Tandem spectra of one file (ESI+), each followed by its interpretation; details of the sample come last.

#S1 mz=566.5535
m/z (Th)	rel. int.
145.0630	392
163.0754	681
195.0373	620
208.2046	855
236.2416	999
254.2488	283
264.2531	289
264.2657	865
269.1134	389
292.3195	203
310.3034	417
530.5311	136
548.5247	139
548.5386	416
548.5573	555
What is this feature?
Ion formula probably C36H72NO3+. Much of the strong signal is not assigned to this ion. RT = 712 s

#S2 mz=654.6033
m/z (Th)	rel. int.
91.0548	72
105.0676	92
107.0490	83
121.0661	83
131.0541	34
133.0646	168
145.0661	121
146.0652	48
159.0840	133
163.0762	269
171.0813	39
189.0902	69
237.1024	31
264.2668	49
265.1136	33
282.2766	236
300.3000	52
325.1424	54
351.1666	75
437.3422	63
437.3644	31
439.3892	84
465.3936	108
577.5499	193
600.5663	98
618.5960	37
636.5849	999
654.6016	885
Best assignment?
Ion formula probably C40H80NO5+. RT = 713 s

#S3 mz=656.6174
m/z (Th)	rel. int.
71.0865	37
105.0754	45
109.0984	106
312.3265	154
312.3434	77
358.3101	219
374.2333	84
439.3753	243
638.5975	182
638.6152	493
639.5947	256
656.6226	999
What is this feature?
Ion formula probably C40H82NO5+. Estimated probability 0.51. RT = 717 s.
Peak assignments: 71.0865 C5H11+; 312.3265 C20H42NO+; 358.3101 C24H40NO+; 638.6152 C40H80NO4+ (H2O lost); 639.5947 C40H79O5+ (NH3 lost); 656.6226 precursor

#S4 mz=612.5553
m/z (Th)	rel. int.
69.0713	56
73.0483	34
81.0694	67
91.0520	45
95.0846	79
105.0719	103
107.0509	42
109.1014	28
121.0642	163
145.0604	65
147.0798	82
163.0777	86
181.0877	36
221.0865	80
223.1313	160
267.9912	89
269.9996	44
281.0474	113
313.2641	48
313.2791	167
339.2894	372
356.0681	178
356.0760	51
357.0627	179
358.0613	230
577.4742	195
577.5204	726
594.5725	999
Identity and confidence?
Ion formula probably C37H74NO5+. RT = 717 s

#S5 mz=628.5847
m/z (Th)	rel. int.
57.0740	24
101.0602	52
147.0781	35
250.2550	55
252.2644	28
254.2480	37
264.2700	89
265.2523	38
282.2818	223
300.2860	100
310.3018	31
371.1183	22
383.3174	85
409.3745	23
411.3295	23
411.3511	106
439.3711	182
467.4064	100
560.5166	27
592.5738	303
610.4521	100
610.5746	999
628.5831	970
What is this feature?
A weak lead: Cer 38:0;O4, C38H77NO5, [M+H]+. Estimated probability 0.58. RT = 720 s.
Peak assignments: 101.0602 C5H9O2+; 250.2550 C17H32N+; 264.2700 C18H34N+; 282.2818 C18H36NO+; 592.5738 C38H74NO3+ (2 H2O lost); 610.5746 C38H76NO4+ (H2O lost); 628.5831 precursor

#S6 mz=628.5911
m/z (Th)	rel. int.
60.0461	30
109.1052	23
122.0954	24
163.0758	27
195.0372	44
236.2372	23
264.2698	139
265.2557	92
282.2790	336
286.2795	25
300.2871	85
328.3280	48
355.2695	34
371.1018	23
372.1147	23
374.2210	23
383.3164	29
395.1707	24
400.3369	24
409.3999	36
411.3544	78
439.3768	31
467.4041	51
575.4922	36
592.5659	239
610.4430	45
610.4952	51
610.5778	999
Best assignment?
A weak lead: Cer 38:0;O4, C38H77NO5, [M+H]+. Estimated probability 0.58. RT = 722 s.
Peak assignments: 264.2698 C18H34N+; 265.2557 C18H33O+; 282.2790 C18H36NO+; 592.5659 C38H74NO3+ (2 H2O lost); 610.5778 C38H76NO4+ (H2O lost)

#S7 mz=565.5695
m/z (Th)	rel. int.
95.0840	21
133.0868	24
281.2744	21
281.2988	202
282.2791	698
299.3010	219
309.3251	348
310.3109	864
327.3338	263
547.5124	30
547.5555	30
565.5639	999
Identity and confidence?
[M+H]+ of C36H72N2O2; probably N-[2-(hexadecanoylamino)ethyl]octadecanamide, CCCCCCCCCCCCCCCCCC(=O)NCCNC(=O)CCCCCCCCCCCCCCC or a near isomer. Likely class: Fatty Acyls. Estimated probability 0.73. RT = 725 s.
Peak assignments: 281.2988 C18H37N2+; 282.2791 C18H36NO+; 309.3251 C20H41N2+; 310.3109 C20H40NO+; 565.5639 precursor
Chance of each structure for C36H72N2O2 [M+H]+: N-[2-(hexadecanoylamino)ethyl]octadecanamide, CCCCCCCCCCCCCCCCCC(=O)NCCNC(=O)CCCCCCCCCCCCCCC 73%; other 27%

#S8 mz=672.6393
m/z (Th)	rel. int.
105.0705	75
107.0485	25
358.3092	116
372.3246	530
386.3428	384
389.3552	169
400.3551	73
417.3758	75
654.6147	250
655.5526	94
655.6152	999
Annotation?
Reads as inorganic or metal-containing ion. This scan alone may not settle the call. Estimated probability 0.77. RT = 726 s

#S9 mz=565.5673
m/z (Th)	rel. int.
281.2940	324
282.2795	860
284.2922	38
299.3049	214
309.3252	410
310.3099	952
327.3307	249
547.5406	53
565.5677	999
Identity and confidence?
[M+H]+ of C36H72N2O2; probably N-[2-(hexadecanoylamino)ethyl]octadecanamide, CCCCCCCCCCCCCCCCCC(=O)NCCNC(=O)CCCCCCCCCCCCCCC or a near isomer. Estimated probability 0.73. RT = 726 s.
Peak assignments: 281.2940 C18H37N2+; 282.2795 C18H36NO+; 299.3049 C18H39N2O+; 309.3252 C20H41N2+; 310.3099 C20H40NO+; 565.5677 precursor
Chance of each structure for C36H72N2O2 [M+H]+: N-[2-(hexadecanoylamino)ethyl]octadecanamide, CCCCCCCCCCCCCCCCCC(=O)NCCNC(=O)CCCCCCCCCCCCCCC 73%; other 27%

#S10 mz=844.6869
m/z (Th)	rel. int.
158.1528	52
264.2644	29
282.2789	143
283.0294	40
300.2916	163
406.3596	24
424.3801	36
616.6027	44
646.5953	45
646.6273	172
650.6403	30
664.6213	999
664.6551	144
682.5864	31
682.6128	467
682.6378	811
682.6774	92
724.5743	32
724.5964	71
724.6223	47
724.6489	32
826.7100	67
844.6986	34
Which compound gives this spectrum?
C48H94NO10+; most likely C48H93NO10 as [M+H]+. No structure assigned. Estimated probability 0.84. RT = 730 s.
Peak assignments: 282.2789 C18H36NO+; 300.2916 C18H38NO2+; 616.6027 C41H78NO2+; 646.5953 C38H80NO6+ (C10H14O4 lost); 646.6273 C46H80N+ (C2H14O10 lost); 664.6213 C42H82NO4+ (C6H12O6 lost); 682.6128 C45H80NO3+ (C3H14O7 lost); 682.6378 C42H84NO5+ (C6H10O5 lost); 682.6774 C43H88NO4+ (C5H6O6 lost); 724.5964 C39H82NO10+ (C9H12 lost); 724.6223 C47H82NO4+ (CH12O6 lost); 844.6986 precursor

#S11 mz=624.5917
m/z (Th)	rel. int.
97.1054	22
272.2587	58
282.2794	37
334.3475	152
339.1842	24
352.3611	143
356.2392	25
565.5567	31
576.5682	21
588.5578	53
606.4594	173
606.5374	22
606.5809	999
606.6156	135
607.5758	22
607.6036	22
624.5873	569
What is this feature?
Neutral losses: H2O to 606.5809. Tentative formulas, best first: C39H78NO4+ (score 0.93, explains 54%). The first would be C39H77NO4 as [M+H]+. If C39H78NO4+: assigned ions: 606.5809 C39H76NO3+, 352.3611 C23H46NO+, 334.3475 C23H44N+, 272.2587 C16H34NO2+. RT = 731 s

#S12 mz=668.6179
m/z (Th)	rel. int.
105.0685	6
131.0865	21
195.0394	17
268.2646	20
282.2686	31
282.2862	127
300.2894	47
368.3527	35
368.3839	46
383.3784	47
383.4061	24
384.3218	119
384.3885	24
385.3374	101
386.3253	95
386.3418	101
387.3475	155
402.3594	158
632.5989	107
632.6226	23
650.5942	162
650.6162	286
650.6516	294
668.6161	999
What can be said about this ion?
Ion formula probably C41H82NO5+. Estimated probability 0.61. RT = 733 s.
Peak assignments: 131.0865 C10H11+; 268.2646 C17H34NO+; 300.2894 C18H38NO2+; 368.3527 C23H46NO2+; 384.3885 C24H50NO2+; 386.3253 C22H44NO4+; 387.3475 C23H47O4+; 402.3594 C23H48NO4+; 632.5989 C41H78NO3+ (2 H2O lost); 650.6162 C41H80NO4+ (H2O lost); 668.6161 precursor

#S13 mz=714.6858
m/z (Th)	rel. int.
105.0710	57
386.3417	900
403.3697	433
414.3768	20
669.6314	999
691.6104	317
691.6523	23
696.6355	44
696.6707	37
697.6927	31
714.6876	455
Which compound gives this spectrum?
Neutral losses: C2H7N to 669.6314. By mass alone: 105.0710 C8H9+. Tentative formulas, best first: C46H88N3O2+ (score 0.09, explains 76%). RT = 742 s

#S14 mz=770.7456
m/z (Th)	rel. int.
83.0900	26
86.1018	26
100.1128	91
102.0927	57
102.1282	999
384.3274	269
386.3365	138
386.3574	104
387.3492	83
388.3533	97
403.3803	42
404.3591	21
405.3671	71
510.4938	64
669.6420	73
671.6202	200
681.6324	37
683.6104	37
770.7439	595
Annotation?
By mass alone: 102.1282 C6H16N+, 102.0927 C5H12NO+, 100.1128 C6H14N+. RT = 743 s

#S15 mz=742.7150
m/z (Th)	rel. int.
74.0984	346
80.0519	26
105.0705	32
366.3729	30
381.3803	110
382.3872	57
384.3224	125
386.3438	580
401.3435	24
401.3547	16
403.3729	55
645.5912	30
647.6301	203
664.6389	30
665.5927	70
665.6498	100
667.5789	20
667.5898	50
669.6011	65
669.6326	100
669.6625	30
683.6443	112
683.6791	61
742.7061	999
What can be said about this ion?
Neutral losses: C3H9N to 683.6443. By mass alone: 105.0705 C8H9+. RT = 743 s

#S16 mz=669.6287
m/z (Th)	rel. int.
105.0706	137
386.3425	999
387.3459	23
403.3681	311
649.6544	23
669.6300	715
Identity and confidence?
[M+H]+ of C44H80N2O2; a weak lead is CCCCCCCCCCCCCCCCCC(=O)NCc1cccc(CNC(=O)CCCCCCCCCCCCCCCCC)c1 or something close to it. Estimated probability 0.60. RT = 745 s.
Peak assignments: 105.0706 C8H9+; 386.3425 C26H44NO+; 403.3681 C26H47N2O+; 669.6300 precursor
Chance of each structure for C44H80N2O2 [M+H]+: CCCCCCCCCCCCCCCCCC(=O)NCc1cccc(CNC(=O)CCCCCCCCCCCCCCCCC)c1 60%; other 40%

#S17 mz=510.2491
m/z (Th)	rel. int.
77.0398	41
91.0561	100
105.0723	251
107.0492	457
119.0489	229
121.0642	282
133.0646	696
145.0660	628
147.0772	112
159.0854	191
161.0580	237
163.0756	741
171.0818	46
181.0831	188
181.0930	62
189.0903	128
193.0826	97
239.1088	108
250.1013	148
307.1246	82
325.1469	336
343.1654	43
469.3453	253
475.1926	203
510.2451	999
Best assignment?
Ion formula probably C29H36NO7+. Estimated probability 0.51. RT = 752 s.
Peak assignments: 77.0398 C6H5+; 107.0492 C7H7O+; 119.0489 C8H7O+; 121.0642 C8H9O+; 133.0646 C9H9O+; 145.0660 C10H9O+; 163.0756 C10H11O2+; 171.0818 C12H11O+; 189.0903 C12H13O2+; 239.1088 C16H15O2+; 325.1469 C20H21O4+ (C9H15NO3 lost); 510.2451 precursor

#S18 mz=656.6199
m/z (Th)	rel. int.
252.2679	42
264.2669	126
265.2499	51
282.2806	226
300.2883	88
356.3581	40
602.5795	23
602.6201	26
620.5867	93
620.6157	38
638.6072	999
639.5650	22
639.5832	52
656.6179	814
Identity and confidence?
Probably Cer 40:0;O4, C40H81NO5, as [M+H]+. Estimated probability 0.89. RT = 760 s.
Peak assignments: 252.2679 C17H34N+; 264.2669 C18H34N+; 282.2806 C18H36NO+; 300.2883 C18H38NO2+; 638.6072 C40H80NO4+ (H2O lost); 656.6179 precursor

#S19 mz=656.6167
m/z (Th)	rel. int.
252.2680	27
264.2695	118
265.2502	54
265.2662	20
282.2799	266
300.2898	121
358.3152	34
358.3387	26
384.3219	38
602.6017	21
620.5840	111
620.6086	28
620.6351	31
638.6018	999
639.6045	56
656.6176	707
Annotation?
Composition C40H82NO5+; not identified further. This scan alone may not settle the call. RT = 762 s

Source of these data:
Source given for the study: unidentified soil organisms
Mass spectrometer: TripleTOF 5600
Method: positive mode, TripleTOF 5600
Material: soil
Project: Nitrogen deposition soil samples
Repository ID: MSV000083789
